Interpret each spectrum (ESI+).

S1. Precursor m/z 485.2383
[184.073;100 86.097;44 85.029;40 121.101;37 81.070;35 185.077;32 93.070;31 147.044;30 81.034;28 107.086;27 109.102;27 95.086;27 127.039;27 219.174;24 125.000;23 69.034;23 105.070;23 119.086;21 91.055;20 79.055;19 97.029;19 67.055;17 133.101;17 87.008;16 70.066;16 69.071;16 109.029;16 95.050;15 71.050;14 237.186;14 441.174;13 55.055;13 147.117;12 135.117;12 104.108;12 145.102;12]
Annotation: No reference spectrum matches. No confident formula. Low-mass fragments fit 147.117 C11H15+, 145.102 C11H13+, 135.117 C10H15+, 133.101 C10H13+, 127.039 C6H7O3+, 121.101 C9H13+, 119.086 C9H11+, 109.102 C8H13+, 109.029 C6H5O2+, 107.086 C8H11+, 105.070 C8H9+, 97.029 C5H5O2+, 95.086 C7H11+, 93.070 C7H9+, 86.097 C5H12N+. CE 27.5.

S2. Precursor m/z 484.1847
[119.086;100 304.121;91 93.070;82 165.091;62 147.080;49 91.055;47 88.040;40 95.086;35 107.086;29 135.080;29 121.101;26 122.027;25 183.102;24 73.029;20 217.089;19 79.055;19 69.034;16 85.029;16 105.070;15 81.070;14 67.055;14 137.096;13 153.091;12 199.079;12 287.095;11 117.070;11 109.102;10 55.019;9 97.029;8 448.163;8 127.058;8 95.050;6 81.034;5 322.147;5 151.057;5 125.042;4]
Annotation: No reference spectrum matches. Ranked ion formulas (unconfirmed): C19H34NO11S+ 0.46. Precursor loses C6H12O6 to 304.121. Low-mass fragments fit 137.096 C9H13O+, 135.080 C9H11O+, 121.101 C9H13+, 119.086 C9H11+, 117.070 C9H9+, 109.102 C8H13+, 107.086 C8H11+, 105.070 C8H9+, 97.029 C5H5O2+, 95.086 C7H11+, 95.050 C6H7O+, 93.070 C7H9+, 91.055 C7H7+, 81.070 C6H9+. Commonly read as 91.055 (benzyl or tropylium), though other structures fit. CE 27.5.

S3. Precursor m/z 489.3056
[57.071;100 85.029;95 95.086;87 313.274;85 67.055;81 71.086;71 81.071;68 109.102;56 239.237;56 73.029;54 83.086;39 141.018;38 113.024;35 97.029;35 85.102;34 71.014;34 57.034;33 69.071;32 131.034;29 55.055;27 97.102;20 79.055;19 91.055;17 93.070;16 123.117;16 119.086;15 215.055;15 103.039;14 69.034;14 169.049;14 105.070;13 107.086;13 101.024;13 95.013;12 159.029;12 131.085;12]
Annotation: Best ion formula, uncertain: C25H45O9+. CE 27.5.
Peak assignments: m/z 313.274 C19H37O3+; m/z 239.237 C16H31O+; m/z 215.055 C9H11O6+; m/z 169.049 C8H9O4+; m/z 159.029 C6H7O5+; m/z 141.018 C6H5O4+; m/z 131.085 C10H11+; m/z 131.034 C5H7O4+; m/z 123.117 C9H15+; m/z 119.086 C9H11+; m/z 113.024 C5H5O3+; m/z 109.102 C8H13+; m/z 107.086 C8H11+; m/z 105.070 C8H9+; m/z 103.039 C4H7O3+; m/z 101.024 C4H5O3+; m/z 97.102 C7H13+; m/z 97.029 C5H5O2+; m/z 95.086 C7H11+; m/z 95.013 C5H3O2+; m/z 93.070 C7H9+; m/z 91.055 C7H7+; m/z 85.102 C6H13+; m/z 85.029 C4H5O2+; m/z 83.086 C6H11+; m/z 81.071 C6H9+; m/z 79.055 C6H7+; m/z 73.029 C3H5O2+; m/z 71.086 C5H11+; m/z 71.014 C3H3O2+; m/z 69.071 C5H9+; m/z 69.034 C4H5O+; m/z 67.055 C5H7+; m/z 57.071 C4H9+; m/z 57.034 C3H5O+; m/z 55.055 C4H7+

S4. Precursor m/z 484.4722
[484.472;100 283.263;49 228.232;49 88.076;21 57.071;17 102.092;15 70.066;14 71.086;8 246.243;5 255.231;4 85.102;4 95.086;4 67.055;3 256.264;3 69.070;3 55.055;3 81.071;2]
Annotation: Best ion formula, uncertain: C30H62NO3+. CE 27.5.
Peak assignments: m/z 484.472 C30H62NO3+ (precursor); m/z 283.263 C18H35O2+; m/z 256.264 C16H34NO+; m/z 246.243 C14H32NO2+; m/z 228.232 C14H30NO+; m/z 102.092 C5H12NO+; m/z 95.086 C7H11+; m/z 88.076 C4H10NO+; m/z 85.102 C6H13+; m/z 81.071 C6H9+; m/z 71.086 C5H11+; m/z 70.066 C4H8N+; m/z 69.070 C5H9+; m/z 67.055 C5H7+; m/z 57.071 C4H9+; m/z 55.055 C4H7+

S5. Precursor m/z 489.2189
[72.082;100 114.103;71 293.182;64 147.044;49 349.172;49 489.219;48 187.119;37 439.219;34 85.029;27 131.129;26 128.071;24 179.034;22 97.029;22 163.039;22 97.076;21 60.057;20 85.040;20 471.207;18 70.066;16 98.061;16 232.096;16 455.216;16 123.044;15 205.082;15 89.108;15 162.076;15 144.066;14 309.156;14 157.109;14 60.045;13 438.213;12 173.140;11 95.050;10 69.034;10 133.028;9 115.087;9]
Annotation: Best ion formula, uncertain: C20H33N4O10+. CE 27.5.
Peak assignments: m/z 489.219 C20H33N4O10+ (precursor); m/z 349.172 C13H25N4O7+; m/z 309.156 C14H21N4O4+; m/z 293.182 C11H25N4O5+; m/z 232.096 C13H14NO3+; m/z 205.082 C7H13N2O5+; m/z 187.119 C7H15N4O2+; m/z 179.034 C9H7O4+; m/z 173.140 C7H17N4O+; m/z 163.039 C9H7O3+; m/z 162.076 C6H12NO4+; m/z 157.109 C6H13N4O+; m/z 147.044 C9H7O2+; m/z 144.066 C6H10NO3+; m/z 133.028 C8H5O2+; m/z 131.129 C5H15N4+; m/z 128.071 C6H10NO2+; m/z 123.044 C7H7O2+; m/z 115.087 C5H11N2O+; m/z 114.103 C5H12N3+; m/z 98.061 C5H8NO+; m/z 97.076 C5H9N2+; m/z 97.029 C5H5O2+; m/z 95.050 C6H7O+; m/z 89.108 C4H13N2+; m/z 85.040 C3H5N2O+; m/z 85.029 C4H5O2+; m/z 72.082 C4H10N+; m/z 70.066 C4H8N+; m/z 69.034 C4H5O+; m/z 60.045 C2H6NO+

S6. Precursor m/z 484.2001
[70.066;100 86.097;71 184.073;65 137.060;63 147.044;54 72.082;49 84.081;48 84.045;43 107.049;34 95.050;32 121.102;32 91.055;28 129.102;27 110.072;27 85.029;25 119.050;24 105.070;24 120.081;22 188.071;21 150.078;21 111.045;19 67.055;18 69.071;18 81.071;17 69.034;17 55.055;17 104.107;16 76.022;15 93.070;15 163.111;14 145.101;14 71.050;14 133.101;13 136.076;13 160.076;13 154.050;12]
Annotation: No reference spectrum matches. No confident formula. Low-mass fragments fit 163.111 C11H15O+, 154.050 C7H8NO3+, 150.078 C6H8N5+, 145.101 C11H13+, 137.060 C8H9O2+, 136.076 C8H10NO+, 133.101 C10H13+, 129.102 C6H13N2O+, 121.102 C9H13+, 120.081 C8H10N+, 111.045 C6H7O2+, 110.072 C5H8N3+, 107.049 C7H7O+, 105.070 C8H9+, 104.107 C5H14NO+, 95.050 C6H7O+, 93.070 C7H9+, 84.081 C5H10N+, 84.045 C4H6NO+. Commonly read as 120.081 (phenylalanine immonium), 110.072 (histidine immonium), 104.107 (choline), though other structures fit. CE 27.5.

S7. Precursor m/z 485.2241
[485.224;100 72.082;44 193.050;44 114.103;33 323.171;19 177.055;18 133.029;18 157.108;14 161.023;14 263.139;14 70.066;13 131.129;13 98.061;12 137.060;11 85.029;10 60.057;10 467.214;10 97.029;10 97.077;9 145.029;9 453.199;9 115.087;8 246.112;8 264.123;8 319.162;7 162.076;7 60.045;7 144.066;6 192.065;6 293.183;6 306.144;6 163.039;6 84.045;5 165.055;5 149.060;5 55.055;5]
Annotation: Likely formula C21H32N4O9 ([M+H]+, ion C21H33N4O9+). CE 27.5.
Peak assignments: m/z 485.224 C21H33N4O9+ (precursor); m/z 467.214 C21H31N4O8+; m/z 453.199 C20H29N4O8+; m/z 323.171 C15H23N4O4+; m/z 319.162 C12H23N4O6+; m/z 264.123 C14H18NO4+; m/z 263.139 C14H19N2O3+; m/z 246.112 C14H16NO3+; m/z 193.050 C10H9O4+; m/z 192.065 C10H10NO3+; m/z 177.055 C10H9O3+; m/z 165.055 C9H9O3+; m/z 163.039 C9H7O3+; m/z 162.076 C6H12NO4+; m/z 161.023 C9H5O3+; m/z 157.108 C6H13N4O+; m/z 149.060 C9H9O2+; m/z 145.029 C9H5O2+; m/z 144.066 C6H10NO3+; m/z 137.060 C8H9O2+; m/z 133.029 C8H5O2+; m/z 131.129 C5H15N4+; m/z 115.087 C5H11N2O+; m/z 114.103 C5H12N3+; m/z 98.061 C5H8NO+; m/z 97.077 C5H9N2+; m/z 97.029 C5H5O2+; m/z 85.029 C4H5O2+; m/z 84.045 C4H6NO+; m/z 72.082 C4H10N+; m/z 70.066 C4H8N+; m/z 60.045 C2H6NO+; m/z 55.055 C4H7+

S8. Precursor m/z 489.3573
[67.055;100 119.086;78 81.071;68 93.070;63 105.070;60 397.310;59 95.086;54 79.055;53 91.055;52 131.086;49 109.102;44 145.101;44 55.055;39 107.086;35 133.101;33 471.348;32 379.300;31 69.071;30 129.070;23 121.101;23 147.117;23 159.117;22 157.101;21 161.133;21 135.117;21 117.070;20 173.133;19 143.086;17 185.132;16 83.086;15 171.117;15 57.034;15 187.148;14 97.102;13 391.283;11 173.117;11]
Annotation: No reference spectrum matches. No confident formula. Precursor loses H2O to 471.348. Low-mass fragments fit 173.133 C13H17+, 173.117 C9H17O3+, 171.117 C13H15+, 161.133 C12H17+, 159.117 C12H15+, 157.101 C12H13+, 147.117 C11H15+, 145.101 C11H13+, 143.086 C11H11+, 135.117 C10H15+, 133.101 C10H13+, 131.086 C10H11+, 129.070 C10H9+, 121.101 C9H13+, 119.086 C9H11+, 117.070 C9H9+, 109.102 C8H13+, 107.086 C8H11+, 105.070 C8H9+, 97.102 C7H13+, 95.086 C7H11+, 93.070 C7H9+, 91.055 C7H7+. Commonly read as 91.055 (benzyl or tropylium), though other structures fit. CE 27.5.

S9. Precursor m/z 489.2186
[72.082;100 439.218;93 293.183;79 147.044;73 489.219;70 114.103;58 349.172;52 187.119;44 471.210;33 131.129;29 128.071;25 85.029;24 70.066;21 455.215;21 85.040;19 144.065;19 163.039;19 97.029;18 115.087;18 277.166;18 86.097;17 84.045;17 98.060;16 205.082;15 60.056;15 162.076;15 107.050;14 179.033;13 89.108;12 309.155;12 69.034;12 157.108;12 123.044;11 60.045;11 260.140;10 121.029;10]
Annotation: Best ion formula, uncertain: C20H33N4O10+. CE 27.5.
Peak assignments: m/z 489.219 C20H33N4O10+ (precursor); m/z 471.210 C20H31N4O9+; m/z 349.172 C13H25N4O7+; m/z 293.183 C11H25N4O5+; m/z 277.166 C14H21N4O2+; m/z 260.140 C14H18N3O2+; m/z 205.082 C7H13N2O5+; m/z 187.119 C7H15N4O2+; m/z 179.033 C9H7O4+; m/z 163.039 C9H7O3+; m/z 162.076 C6H12NO4+; m/z 157.108 C6H13N4O+; m/z 147.044 C9H7O2+; m/z 144.065 C6H10NO3+; m/z 131.129 C5H15N4+; m/z 128.071 C6H10NO2+; m/z 123.044 C7H7O2+; m/z 121.029 C7H5O2+; m/z 115.087 C5H11N2O+; m/z 114.103 C5H12N3+; m/z 107.050 C7H7O+; m/z 98.060 C5H8NO+; m/z 97.029 C5H5O2+; m/z 89.108 C4H13N2+; m/z 86.097 C5H12N+; m/z 85.040 C3H5N2O+; m/z 85.029 C4H5O2+; m/z 84.045 C4H6NO+; m/z 72.082 C4H10N+; m/z 70.066 C4H8N+; m/z 69.034 C4H5O+; m/z 60.045 C2H6NO+

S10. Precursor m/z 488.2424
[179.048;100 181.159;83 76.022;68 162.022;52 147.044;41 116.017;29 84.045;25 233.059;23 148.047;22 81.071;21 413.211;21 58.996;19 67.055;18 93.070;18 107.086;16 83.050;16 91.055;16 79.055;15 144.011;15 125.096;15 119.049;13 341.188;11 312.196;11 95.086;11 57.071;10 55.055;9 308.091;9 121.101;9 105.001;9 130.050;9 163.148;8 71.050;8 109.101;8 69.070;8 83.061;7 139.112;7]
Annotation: Best ion formula, uncertain: C22H38N3O7S+. CE 27.5.
Peak assignments: m/z 413.211 C20H33N2O5S+; m/z 308.091 C10H18N3O6S+; m/z 181.159 C12H21O+; m/z 163.148 C12H19+; m/z 162.022 C5H8NO3S+; m/z 147.044 C9H7O2+; m/z 144.011 C5H6NO2S+; m/z 139.112 C9H15O+; m/z 130.050 C5H8NO3+; m/z 125.096 C8H13O+; m/z 121.101 C9H13+; m/z 119.049 C8H7O+; m/z 116.017 C4H6NOS+; m/z 109.101 C8H13+; m/z 107.086 C8H11+; m/z 105.001 C3H5O2S+; m/z 95.086 C7H11+; m/z 93.070 C7H9+; m/z 91.055 C7H7+; m/z 84.045 C4H6NO+; m/z 83.061 C4H7N2+; m/z 83.050 C5H7O+; m/z 81.071 C6H9+; m/z 79.055 C6H7+; m/z 76.022 C2H6NS+; m/z 71.050 C4H7O+; m/z 69.070 C5H9+; m/z 67.055 C5H7+; m/z 58.996 C2H3S+; m/z 57.071 C4H9+; m/z 55.055 C4H7+

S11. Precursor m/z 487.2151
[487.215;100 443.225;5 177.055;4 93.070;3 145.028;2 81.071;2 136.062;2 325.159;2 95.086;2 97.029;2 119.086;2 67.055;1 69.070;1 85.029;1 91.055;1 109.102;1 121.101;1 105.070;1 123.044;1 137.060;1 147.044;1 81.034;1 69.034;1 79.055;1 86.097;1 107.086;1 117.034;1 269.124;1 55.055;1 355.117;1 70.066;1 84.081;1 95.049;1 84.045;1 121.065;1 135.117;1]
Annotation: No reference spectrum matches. No confident formula. Precursor loses CO2 to 443.225. Low-mass fragments fit 136.062 C5H6N5+, 135.117 C10H15+, 123.044 C7H7O2+, 121.101 C9H13+, 121.065 C8H9O+, 119.086 C9H11+, 109.102 C8H13+, 107.086 C8H11+, 105.070 C8H9+, 97.029 C5H5O2+, 95.086 C7H11+, 95.049 C6H7O+, 91.055 C7H7+, 86.097 C5H12N+, 85.029 C4H5O2+, 84.081 C5H10N+, 84.045 C4H6NO+. Commonly read as 136.062 (protonated adenine), 91.055 (benzyl or tropylium), 86.097 (leucine or isoleucine immonium), though other structures fit. CE 27.5.

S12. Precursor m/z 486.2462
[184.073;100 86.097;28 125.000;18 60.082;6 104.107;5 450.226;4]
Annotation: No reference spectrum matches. Ranked ion formulas (unconfirmed): C25H37NNaO7+ 0.49. Low-mass fragments fit 104.107 C5H14NO+. CE 27.5.

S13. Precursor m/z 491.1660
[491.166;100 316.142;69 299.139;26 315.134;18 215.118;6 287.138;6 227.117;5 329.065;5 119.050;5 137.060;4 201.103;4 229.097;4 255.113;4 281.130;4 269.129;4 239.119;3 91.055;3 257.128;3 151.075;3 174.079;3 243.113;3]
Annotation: Reads as metal adduct ion. CE 27.5.

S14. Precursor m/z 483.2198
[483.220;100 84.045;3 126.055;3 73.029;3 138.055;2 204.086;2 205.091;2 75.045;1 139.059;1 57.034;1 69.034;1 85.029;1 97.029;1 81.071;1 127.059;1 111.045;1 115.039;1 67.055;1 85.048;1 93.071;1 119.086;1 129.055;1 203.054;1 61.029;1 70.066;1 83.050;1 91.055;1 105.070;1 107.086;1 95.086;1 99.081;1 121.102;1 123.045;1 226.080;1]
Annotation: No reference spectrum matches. No confident formula. Low-mass fragments fit 138.055 C7H8NO2+, 129.055 C6H9O3+, 126.055 C6H8NO2+, 121.102 C9H13+, 119.086 C9H11+, 115.039 C5H7O3+, 111.045 C6H7O2+, 107.086 C8H11+, 105.070 C8H9+, 97.029 C5H5O2+, 95.086 C7H11+, 61.029 C2H5O2+. CE 27.5.

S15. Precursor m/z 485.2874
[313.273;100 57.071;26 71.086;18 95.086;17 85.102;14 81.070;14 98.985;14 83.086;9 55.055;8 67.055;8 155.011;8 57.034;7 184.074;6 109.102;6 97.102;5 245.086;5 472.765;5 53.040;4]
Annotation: A weak lead: LPG 16:0, C22H45O9P, [M+H]+. CE 27.5.
Peak assignments: m/z 313.273 C19H37O3+; m/z 155.011 C3H8O5P+; m/z 109.102 C8H13+; m/z 98.985 H4O4P+; m/z 97.102 C7H13+; m/z 95.086 C7H11+; m/z 85.102 C6H13+; m/z 83.086 C6H11+; m/z 81.070 C6H9+; m/z 71.086 C5H11+; m/z 67.055 C5H7+; m/z 57.071 C4H9+; m/z 57.034 C3H5O+; m/z 55.055 C4H7+; m/z 53.040 C4H5+

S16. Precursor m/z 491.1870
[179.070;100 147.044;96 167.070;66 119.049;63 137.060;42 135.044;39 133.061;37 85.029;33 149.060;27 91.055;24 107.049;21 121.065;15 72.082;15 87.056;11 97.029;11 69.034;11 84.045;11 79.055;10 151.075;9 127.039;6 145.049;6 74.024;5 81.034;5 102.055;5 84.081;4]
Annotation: Best ion formula, uncertain: C20H31N2O12+. CE 27.5.
Peak assignments: m/z 179.070 C10H11O3+; m/z 167.070 C9H11O3+; m/z 151.075 C9H11O2+; m/z 149.060 C9H9O2+; m/z 147.044 C9H7O2+; m/z 145.049 C6H9O4+; m/z 137.060 C8H9O2+; m/z 135.044 C8H7O2+; m/z 133.061 C4H9N2O3+; m/z 127.039 C6H7O3+; m/z 121.065 C8H9O+; m/z 119.049 C8H7O+; m/z 107.049 C7H7O+; m/z 102.055 C4H8NO2+; m/z 97.029 C5H5O2+; m/z 91.055 C7H7+; m/z 87.056 C3H7N2O+; m/z 85.029 C4H5O2+; m/z 84.081 C5H10N+; m/z 84.045 C4H6NO+; m/z 81.034 C5H5O+; m/z 79.055 C6H7+; m/z 74.024 C2H4NO2+; m/z 72.082 C4H10N+; m/z 69.034 C4H5O+

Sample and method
Source given for the study: Albizia julibrissin
Instrument: Q Exactive
Data set: Reference metabolome of Albizia julibrissin, several tissues, redundant spectra removed
